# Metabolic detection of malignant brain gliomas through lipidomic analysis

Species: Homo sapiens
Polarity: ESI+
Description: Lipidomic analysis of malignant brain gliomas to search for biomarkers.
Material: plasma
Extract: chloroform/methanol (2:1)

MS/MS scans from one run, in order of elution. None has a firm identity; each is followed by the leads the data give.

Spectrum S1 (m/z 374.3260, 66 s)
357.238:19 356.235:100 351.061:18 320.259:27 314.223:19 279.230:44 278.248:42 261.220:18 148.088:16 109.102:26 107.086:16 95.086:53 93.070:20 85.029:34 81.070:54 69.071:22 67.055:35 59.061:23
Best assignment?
Fragments with one fitting formula: 109.102 C8H13+, 107.086 C8H11+, 95.086 C7H11+, 93.070 C7H9+, 85.029 C4H5O2+, 81.070 C6H9+, 69.071 C5H9+, 67.055 C5H7+, 59.061 C2H7N2+.

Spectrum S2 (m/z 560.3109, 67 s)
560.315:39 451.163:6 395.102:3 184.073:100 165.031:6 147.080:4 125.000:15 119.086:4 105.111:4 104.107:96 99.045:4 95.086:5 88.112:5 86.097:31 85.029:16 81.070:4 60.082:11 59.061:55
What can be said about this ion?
Fragments with one fitting formula: 104.107 C5H14NO+, 95.086 C7H11+, 88.112 C5H14N+, 86.097 C5H12N+, 85.029 C4H5O2+, 60.082 C3H10N+, 59.061 C2H7N2+.

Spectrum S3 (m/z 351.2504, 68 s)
351.250:100[C19H36NaO4+ (precursor)] 197.190:3[C13H25O+] 193.065:2 155.010:19 119.086:2[C9H11+] 109.101:3[C8H13+] 98.985:7 97.102:2[C7H13+] 95.086:6[C7H11+] 93.070:2[C7H9+] 85.102:2[C6H13+] 81.071:3[C6H9+] 74.097:11 71.086:4[C5H11+] 69.071:2[C5H9+] 67.055:3[C5H7+] 59.061:5 57.071:3[C4H9+]
What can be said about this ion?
Tentative composition C19H36NaO4+. Estimated probability 0.50.

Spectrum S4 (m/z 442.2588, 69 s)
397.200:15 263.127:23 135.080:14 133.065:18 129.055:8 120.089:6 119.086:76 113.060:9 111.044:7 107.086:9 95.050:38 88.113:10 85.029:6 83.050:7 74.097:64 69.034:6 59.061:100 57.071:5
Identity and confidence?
Fragments with one fitting formula: 119.086 C9H11+, 107.086 C8H11+, 88.113 C5H14N+, 85.029 C4H5O2+, 74.097 C4H12N+, 69.034 C4H5O+, 59.061 C2H7N2+.

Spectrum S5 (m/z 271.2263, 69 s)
271.227:43[C16H31O3+ (precursor)] 254.248:100 215.201:4[C13H27O2+ loss of C3H4O] 123.117:9[C9H15+] 111.117:5[C8H15+] 109.101:15[C8H13+] 100.076:20 97.102:9[C7H13+] 95.086:25[C7H11+] 86.061:11 85.102:12[C6H13+] 83.086:12[C6H11+] 81.070:16[C6H9+] 71.086:20[C5H11+] 69.071:17[C5H9+] 67.055:11[C5H7+] 57.071:29[C4H9+] 57.034:9[C3H5O+]
Annotation?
Composition C16H31O3+; not identified further. Likely class: Glycerolipids. Estimated probability 0.99.

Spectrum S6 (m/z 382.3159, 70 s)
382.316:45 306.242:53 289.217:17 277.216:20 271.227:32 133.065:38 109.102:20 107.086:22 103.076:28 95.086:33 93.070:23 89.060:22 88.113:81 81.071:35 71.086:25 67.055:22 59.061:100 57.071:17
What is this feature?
Fragments with one fitting formula: 109.102 C8H13+, 107.086 C8H11+, 95.086 C7H11+, 93.070 C7H9+, 89.060 C4H9O2+, 88.113 C5H14N+, 81.071 C6H9+, 71.086 C5H11+, 67.055 C5H7+, 59.061 C2H7N2+, 57.071 C4H9+.

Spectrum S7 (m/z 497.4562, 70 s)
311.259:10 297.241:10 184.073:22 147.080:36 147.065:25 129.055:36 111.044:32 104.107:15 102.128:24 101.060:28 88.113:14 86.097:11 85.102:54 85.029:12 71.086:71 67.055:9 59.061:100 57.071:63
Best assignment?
Fragments with one fitting formula: 104.107 C5H14NO+, 102.128 C6H16N+, 88.113 C5H14N+, 86.097 C5H12N+, 85.102 C6H13+, 85.029 C4H5O2+, 71.086 C5H11+, 67.055 C5H7+, 59.061 C2H7N2+, 57.071 C4H9+.

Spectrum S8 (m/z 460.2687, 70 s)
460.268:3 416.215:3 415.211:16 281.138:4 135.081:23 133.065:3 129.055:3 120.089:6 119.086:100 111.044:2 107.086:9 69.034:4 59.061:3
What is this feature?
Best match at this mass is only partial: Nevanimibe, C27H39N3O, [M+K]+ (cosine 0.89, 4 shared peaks). Losses from the precursor: C2H7N to 415.211. Fragments with one fitting formula: 119.086 C9H11+, 107.086 C8H11+.
